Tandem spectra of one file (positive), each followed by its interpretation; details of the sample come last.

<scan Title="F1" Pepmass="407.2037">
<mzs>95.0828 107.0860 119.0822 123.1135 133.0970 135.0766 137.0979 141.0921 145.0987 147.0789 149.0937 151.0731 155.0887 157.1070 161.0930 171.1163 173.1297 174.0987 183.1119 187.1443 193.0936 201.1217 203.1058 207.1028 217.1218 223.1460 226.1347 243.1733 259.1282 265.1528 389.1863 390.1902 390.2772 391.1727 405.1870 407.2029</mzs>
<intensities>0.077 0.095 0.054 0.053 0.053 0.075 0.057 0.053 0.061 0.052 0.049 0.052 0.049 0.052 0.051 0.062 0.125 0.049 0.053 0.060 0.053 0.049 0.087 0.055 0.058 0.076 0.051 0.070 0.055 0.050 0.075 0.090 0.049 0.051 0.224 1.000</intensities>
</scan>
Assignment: Best ion formula, uncertain: C20H32NaO7+. Observed at 3.7 min.

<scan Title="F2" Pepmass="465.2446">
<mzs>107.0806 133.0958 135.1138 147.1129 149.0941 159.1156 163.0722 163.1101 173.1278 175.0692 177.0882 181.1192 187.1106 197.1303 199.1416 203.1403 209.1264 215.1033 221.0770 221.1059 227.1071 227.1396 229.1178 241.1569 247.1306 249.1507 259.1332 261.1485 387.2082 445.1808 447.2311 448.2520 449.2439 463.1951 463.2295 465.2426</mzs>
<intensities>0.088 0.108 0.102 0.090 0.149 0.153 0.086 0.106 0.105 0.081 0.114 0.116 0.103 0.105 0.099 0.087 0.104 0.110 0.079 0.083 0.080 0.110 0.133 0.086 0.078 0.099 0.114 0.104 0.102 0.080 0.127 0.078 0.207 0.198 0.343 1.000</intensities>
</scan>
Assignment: By mass alone: 147.1129 C6H15N2O2+, 107.0806 C3H11N2O2+. Observed at 3.7 min.

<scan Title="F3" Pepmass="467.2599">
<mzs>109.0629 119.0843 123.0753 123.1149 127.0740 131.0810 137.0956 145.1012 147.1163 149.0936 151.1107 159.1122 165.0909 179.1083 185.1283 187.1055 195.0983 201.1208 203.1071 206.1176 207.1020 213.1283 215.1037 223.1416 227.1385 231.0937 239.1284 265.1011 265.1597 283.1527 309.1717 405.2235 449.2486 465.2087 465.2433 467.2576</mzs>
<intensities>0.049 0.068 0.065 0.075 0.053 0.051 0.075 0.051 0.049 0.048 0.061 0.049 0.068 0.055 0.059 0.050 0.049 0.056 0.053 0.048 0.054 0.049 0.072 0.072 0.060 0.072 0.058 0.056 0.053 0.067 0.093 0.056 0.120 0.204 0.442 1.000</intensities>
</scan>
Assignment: Precursor loses H2O to 449.2486. By mass alone: 147.1163 C11H15+, 145.1012 C11H13+, 131.0810 C5H11N2O2+. Observed at 3.7 min.

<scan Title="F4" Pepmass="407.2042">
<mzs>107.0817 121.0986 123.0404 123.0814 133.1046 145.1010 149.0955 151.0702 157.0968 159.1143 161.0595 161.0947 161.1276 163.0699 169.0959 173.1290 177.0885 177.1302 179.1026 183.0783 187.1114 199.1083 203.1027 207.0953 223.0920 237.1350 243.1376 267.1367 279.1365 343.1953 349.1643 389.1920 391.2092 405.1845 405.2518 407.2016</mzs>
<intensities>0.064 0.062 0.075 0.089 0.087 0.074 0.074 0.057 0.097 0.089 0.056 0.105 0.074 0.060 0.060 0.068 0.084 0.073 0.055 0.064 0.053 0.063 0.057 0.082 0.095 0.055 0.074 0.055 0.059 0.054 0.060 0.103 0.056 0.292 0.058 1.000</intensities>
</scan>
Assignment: Best ion formula, uncertain: C20H32NaO7+. This scan alone may not settle the call. Observed at 3.7 min.

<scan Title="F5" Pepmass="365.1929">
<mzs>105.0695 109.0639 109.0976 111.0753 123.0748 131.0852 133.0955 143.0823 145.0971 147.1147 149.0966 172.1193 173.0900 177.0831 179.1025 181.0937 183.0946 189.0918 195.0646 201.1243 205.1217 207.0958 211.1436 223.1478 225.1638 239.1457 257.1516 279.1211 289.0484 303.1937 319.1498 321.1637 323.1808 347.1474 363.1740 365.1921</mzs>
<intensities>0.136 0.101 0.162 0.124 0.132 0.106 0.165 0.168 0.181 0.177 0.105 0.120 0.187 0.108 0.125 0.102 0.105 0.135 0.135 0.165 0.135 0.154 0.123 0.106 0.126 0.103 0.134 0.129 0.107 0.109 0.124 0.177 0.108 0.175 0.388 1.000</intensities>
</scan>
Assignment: Best ion formula, uncertain: C18H30NaO6+. Observed at 3.7 min.

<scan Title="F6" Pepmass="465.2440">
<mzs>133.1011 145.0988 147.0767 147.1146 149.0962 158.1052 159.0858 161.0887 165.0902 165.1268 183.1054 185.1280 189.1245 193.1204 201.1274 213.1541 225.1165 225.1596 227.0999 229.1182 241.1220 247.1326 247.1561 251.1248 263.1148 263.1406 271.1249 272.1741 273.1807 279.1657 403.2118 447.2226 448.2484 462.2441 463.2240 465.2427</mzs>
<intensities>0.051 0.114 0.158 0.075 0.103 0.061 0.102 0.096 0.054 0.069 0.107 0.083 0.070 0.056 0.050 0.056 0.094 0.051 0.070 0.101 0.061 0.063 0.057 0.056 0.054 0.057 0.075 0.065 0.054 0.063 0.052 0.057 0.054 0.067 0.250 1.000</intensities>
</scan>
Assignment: Best ion formula, uncertain: C23H38NaO8+. This scan alone may not settle the call. Observed at 3.7 min.

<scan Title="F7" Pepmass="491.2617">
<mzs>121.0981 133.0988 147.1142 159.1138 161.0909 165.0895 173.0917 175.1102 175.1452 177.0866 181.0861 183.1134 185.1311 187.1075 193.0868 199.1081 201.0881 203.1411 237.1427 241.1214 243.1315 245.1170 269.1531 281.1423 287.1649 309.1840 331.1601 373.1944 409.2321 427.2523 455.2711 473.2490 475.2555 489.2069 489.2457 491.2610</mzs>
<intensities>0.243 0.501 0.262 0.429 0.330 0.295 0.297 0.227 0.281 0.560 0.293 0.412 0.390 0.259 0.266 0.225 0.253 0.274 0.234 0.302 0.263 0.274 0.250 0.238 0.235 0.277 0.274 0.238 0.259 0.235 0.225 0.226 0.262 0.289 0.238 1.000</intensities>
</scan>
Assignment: Best ion formula, uncertain: C27H39O8+. This scan alone may not settle the call. Some main peaks are unassigned, so the spectrum may be mixed. Observed at 3.7 min.

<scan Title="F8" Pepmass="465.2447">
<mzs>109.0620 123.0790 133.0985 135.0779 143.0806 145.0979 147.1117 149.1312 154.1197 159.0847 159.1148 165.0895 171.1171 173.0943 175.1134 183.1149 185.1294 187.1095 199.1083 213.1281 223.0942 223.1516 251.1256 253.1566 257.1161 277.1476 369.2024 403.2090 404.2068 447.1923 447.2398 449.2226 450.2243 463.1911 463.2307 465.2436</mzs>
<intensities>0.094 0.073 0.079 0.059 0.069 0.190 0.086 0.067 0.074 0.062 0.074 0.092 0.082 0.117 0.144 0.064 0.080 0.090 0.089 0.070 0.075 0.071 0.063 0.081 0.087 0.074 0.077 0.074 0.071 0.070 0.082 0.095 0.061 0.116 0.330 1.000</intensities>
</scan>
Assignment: Best ion formula, uncertain: C23H38NaO8+. Observed at 3.7 min.

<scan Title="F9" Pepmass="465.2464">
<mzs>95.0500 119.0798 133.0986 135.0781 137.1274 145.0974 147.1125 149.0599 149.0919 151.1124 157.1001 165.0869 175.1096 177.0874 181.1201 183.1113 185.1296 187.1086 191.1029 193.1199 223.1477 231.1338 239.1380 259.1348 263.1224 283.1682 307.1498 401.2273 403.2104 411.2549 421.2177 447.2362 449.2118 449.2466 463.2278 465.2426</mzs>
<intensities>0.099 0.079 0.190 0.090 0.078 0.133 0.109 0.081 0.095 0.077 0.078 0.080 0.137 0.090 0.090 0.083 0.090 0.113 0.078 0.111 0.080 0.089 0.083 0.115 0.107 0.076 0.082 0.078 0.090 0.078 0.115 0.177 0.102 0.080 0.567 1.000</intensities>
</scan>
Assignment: Best ion formula, uncertain: C23H38NaO8+. This scan alone may not settle the call. Observed at 3.8 min.

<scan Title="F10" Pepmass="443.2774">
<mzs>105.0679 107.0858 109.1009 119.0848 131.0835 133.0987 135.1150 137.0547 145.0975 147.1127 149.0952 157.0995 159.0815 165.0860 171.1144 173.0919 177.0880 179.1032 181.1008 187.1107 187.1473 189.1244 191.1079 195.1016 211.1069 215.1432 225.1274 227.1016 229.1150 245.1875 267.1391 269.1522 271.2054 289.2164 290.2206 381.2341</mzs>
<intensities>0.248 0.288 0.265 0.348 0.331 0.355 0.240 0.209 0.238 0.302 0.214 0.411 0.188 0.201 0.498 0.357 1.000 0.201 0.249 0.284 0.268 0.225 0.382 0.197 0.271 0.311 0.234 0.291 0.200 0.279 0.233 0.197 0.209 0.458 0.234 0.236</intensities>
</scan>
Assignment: Best ion formula, uncertain: C27H39O5+. This scan alone may not settle the call. Some main peaks are unassigned, so the spectrum may be mixed. Observed at 3.8 min.

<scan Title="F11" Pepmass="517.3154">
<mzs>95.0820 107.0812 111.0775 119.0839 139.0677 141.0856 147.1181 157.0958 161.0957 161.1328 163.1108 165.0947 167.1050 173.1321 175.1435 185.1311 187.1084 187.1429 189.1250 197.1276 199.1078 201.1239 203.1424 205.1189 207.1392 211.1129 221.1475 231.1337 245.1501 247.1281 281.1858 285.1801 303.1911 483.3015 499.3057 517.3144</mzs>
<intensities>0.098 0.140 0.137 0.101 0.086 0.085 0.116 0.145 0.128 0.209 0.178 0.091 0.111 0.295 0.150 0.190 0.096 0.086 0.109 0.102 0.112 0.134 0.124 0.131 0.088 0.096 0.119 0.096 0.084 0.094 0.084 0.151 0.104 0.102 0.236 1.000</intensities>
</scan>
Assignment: Best ion formula, uncertain: C30H45O7+. This scan alone may not settle the call. Observed at 3.8 min.

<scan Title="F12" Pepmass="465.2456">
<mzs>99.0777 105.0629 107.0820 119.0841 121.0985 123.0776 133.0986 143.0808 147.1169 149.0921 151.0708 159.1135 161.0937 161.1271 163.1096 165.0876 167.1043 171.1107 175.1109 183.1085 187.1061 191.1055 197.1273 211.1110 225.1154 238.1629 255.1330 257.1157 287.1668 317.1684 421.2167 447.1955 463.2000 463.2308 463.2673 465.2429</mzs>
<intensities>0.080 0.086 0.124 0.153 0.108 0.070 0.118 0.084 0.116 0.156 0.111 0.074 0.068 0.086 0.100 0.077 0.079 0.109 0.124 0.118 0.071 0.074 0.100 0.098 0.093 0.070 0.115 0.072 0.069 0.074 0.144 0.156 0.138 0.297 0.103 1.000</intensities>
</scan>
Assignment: By mass alone: 149.0921 C5H13N2O3+, 147.1169 C11H15+, 143.0808 C6H11N2O2+. Observed at 3.8 min.

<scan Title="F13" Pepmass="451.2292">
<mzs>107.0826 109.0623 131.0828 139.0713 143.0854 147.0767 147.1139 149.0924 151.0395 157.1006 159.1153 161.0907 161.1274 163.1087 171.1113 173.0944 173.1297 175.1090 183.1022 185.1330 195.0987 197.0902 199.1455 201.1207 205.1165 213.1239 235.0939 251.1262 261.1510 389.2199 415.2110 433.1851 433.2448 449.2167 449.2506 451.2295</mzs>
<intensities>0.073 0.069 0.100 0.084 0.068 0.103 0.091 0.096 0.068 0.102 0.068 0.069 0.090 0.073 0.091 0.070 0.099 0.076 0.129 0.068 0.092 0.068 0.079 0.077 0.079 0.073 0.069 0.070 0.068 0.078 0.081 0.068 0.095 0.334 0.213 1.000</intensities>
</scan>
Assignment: Best ion formula, uncertain: C22H36NaO8+. Observed at 3.8 min.

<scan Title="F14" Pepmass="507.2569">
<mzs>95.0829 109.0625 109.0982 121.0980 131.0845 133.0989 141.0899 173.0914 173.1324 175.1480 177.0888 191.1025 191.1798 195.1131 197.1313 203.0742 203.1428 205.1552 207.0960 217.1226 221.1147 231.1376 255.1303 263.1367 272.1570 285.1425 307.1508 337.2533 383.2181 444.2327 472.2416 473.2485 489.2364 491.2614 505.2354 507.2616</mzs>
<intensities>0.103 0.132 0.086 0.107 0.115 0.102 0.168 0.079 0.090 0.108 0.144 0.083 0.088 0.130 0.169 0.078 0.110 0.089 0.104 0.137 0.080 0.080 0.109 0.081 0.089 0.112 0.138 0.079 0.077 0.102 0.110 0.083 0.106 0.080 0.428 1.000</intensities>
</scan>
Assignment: Best ion formula, uncertain: C27H39O9+. This scan alone may not settle the call. Observed at 3.8 min.

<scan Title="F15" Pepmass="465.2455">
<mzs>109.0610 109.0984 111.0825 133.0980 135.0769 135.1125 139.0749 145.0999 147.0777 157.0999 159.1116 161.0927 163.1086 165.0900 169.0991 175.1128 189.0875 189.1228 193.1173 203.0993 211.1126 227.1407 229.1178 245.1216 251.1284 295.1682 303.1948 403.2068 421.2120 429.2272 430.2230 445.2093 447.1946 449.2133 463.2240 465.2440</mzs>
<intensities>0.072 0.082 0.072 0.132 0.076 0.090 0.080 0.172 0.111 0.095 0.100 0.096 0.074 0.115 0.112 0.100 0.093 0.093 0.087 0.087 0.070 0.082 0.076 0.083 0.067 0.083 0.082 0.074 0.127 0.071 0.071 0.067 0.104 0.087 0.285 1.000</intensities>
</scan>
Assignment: Best ion formula, uncertain: C23H38NaO8+. Observed at 3.9 min.

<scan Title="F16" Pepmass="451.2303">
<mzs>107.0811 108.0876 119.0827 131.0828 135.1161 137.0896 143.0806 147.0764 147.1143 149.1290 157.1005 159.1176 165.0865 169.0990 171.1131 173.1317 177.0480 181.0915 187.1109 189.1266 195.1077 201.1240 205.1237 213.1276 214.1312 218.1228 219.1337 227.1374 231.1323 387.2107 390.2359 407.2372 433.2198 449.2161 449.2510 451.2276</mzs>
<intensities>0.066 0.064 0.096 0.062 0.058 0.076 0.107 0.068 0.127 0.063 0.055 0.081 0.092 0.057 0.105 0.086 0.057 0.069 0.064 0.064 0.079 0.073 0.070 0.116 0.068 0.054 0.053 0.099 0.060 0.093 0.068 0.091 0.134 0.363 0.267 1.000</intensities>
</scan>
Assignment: Precursor loses H2O to 433.2198. By mass alone: 173.1317 C13H17+, 157.1005 C12H13+, 147.0764 C5H11N2O3+, 143.0806 C6H11N2O2+, 135.1161 C10H15+, 107.0811 C3H11N2O2+. Observed at 3.9 min.

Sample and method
Species: Atta texana
MS platform: maXis
Setting: fungus garden layer C
Extract: dichloromethane-methanol (2:1)
Method: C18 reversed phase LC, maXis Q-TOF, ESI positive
Material: fungus garden
Study: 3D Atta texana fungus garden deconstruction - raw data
Keywords: Atta texana, Fungus-growing Atta texana
Accession: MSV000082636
